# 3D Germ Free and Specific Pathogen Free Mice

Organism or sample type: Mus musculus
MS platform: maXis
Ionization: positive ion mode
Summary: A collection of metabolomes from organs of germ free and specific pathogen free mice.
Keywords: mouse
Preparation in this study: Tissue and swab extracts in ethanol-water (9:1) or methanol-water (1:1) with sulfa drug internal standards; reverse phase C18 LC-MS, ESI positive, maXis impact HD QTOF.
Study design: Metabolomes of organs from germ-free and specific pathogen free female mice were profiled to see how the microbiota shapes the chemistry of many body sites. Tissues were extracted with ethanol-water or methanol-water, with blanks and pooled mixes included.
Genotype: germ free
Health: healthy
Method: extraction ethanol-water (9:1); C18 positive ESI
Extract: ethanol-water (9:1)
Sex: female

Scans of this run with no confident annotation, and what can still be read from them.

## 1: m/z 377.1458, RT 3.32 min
130.0701;5%  132.0886;7%
133.9341;5%  156.0754;6%
172.0882;37%[C12H12O+•]  186.1102;5%
198.0668;9%[C11H8N3O+]  200.0786;10%[C8H12N2O4+•]
216.0775;12%[C11H10N3O2+]  243.0888;100%
244.0958;13%[C14H14NO3+]  245.0941;5%
359.1378;13%  377.1435;10%[C17H21N4O6+ precursor]
Annotation: Likely Riboflavin, Cc1cc2nc3c(=O)[nH]c(=O)nc-3n(CC(O)C(O)C(O)CO)c2cc1C (C17H20N4O6, [M+H]+). Class: Pteridines and derivatives. Estimated probability 0.72.
Chance of each structure for C17H20N4O6 [M+H]+: 0.72 Riboflavin, Cc1cc2nc3c(=O)[nH]c(=O)nc-3n(CC(O)C(O)C(O)CO)c2cc1C; 0.05 Cc1cc2nc3[nH]c(=O)n(CC(O)C(O)C(O)CO)c(=O)c3nc2cc1C; 0.04 Cc1cc(CC(O)C(O)C(O)CO)c2nc3[nH]c(=O)[nH]c(=O)c3nc2c1C; 0.19 other

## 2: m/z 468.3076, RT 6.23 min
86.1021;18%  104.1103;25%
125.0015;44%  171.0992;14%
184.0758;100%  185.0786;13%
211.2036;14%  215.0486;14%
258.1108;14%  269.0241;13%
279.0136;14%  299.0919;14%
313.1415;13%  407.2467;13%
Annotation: Composition C22H47NO7P+; not identified further.

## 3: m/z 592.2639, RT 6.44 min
89.9295;10%  120.9699;26%
139.0897;10%  208.0000;100%
209.0038;10%  282.0359;10%
385.2757;40%[C25H37O3+]  386.2752;27%
407.2586;14%[C27H35O3+]  408.2599;14%
503.2149;33%[C25H37NaO7P+]  505.2321;13%
590.2387;11%  592.2695;17%[C28H44NNaO9P+ precursor]
Annotation: A weak lead: LPS 22:6, C28H44NO9P, [M+Na]+. This scan alone may not settle the call. Estimated probability 0.57.

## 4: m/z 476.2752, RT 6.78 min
89.0683;13%  95.0889;16%
96.9001;13%  120.9722;26%
184.0715;24%  195.0061;43%
236.0721;15%  313.2740;73%[C19H37O3+]
314.2729;14%  353.2695;18%
360.2227;12%  415.2225;38%[C19H37NaO6P+]
433.2303;100%[C19H39NaO7P+]  434.2321;28%
Annotation: Probably LPE 16:0, C21H44NO7P, as [M+Na]+. Estimated probability 0.75.

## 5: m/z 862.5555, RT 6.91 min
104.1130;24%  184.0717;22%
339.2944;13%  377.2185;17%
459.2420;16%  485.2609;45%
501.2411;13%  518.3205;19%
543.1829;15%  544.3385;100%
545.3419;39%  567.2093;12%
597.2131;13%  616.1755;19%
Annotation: Tentative composition C46H82NNaO10P+. This ion alone may not settle the call.

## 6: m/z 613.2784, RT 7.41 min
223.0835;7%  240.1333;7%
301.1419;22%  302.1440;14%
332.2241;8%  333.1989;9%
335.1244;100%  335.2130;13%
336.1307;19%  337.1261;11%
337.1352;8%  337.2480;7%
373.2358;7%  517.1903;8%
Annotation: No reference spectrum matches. Formula candidates: C29H45N2O10S+ (score 0.09, explains 92%).

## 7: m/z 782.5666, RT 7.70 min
86.0996;8%  117.8662;8%
133.0936;8%  142.9514;13%
164.9335;8%  184.0756;100%[C12H10NO+]
185.0821;7%  352.2393;7%
430.2357;8%  439.1295;7%
504.3841;9%[C27H55NO5P+]  529.2870;8%
551.2979;7%  589.3218;7%
Annotation: Ion C44H81NO8P+, likely [M+H]+ of C44H80NO8P; structure open. Class: Glycerophospholipids. Estimated probability 0.89.

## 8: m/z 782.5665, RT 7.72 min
164.0213;8%  184.0763;100%[C12H10NO+]
185.0785;11%  278.2242;9%
343.2193;9%  349.2348;8%
367.2587;10%[C18H40O5P+]  382.2388;9%[C24H32NO3+]
383.1816;14%  391.1706;9%
395.3649;8%[C29H47+]  403.1837;9%
481.3754;9%  483.2525;9%[C25H40O7P+]
Annotation: Probably PC 36:4, C44H80NO8P, as [M+H]+. Estimated probability 0.82.

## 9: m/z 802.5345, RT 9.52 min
125.0038;9%  146.9829;10%
184.0750;100%[C12H10NO+]  197.1156;8%
264.8659;7%  366.3033;7%
401.3396;7%[C27H45O2+]  597.5013;8%
619.4772;8%  620.4653;9%
621.4764;10%  661.6094;9%
745.4872;8%  802.5298;13%[C46H77NO8P+ precursor]
Annotation: Probably PC 38:8, C46H76NO8P, as [M+H]+. Estimated probability 0.75.

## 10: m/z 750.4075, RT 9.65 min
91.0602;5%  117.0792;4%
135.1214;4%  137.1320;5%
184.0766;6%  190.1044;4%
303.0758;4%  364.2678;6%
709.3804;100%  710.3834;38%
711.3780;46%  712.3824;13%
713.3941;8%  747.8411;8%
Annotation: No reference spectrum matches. Formula candidates: C39H60NO13+ (score 0.12, explains 63%).

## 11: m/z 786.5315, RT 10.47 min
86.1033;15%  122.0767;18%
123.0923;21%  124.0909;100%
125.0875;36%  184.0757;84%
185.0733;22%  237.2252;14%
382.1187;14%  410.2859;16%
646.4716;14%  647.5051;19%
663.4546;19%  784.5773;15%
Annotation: Tentative composition C42H77NO10P+. This scan alone may not settle the call.

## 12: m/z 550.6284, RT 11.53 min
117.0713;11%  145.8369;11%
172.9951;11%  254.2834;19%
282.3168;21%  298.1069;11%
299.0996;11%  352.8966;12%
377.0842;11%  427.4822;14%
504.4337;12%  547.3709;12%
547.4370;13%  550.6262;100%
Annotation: Tentative composition C38H80N+. Some main peaks are unassigned, so the spectrum may be mixed.
